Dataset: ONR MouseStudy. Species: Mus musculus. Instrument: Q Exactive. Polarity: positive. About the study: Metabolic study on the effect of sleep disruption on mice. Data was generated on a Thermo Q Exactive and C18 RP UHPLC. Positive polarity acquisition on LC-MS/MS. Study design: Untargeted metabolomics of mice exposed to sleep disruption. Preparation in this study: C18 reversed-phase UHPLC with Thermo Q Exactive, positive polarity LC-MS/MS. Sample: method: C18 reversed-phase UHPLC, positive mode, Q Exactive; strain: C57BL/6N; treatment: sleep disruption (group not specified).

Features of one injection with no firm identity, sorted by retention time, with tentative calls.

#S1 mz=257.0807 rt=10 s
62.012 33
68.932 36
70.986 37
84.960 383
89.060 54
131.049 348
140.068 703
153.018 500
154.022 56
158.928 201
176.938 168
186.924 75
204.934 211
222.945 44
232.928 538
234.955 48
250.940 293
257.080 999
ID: Composition C15H13O4+; not identified further. Much of the strong signal is not assigned to this ion.

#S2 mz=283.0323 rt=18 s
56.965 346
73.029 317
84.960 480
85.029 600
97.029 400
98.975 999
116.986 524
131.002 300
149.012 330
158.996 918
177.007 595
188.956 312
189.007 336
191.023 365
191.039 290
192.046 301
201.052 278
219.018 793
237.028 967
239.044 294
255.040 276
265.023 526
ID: Mass differences fit H2O to 265.023, CO2 to 239.044, CH2O2 to 237.028, CH2O2 + H2O to 219.018. Low-mass fragments fit 85.029 C4H5O2+, 73.029 C3H5O2+. Candidate ion formulas, none certain: C7H12N2O8P+, score 0.47.

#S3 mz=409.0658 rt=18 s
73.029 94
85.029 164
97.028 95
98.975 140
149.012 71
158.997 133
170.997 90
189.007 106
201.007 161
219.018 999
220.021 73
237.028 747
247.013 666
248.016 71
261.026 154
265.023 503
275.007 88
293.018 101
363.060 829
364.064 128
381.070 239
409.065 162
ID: Mass differences fit CO to 381.070, CH2O2 to 363.060, C6H10O5 to 247.013. Low-mass fragments fit 85.029 C4H5O2+, 73.029 C3H5O2+.
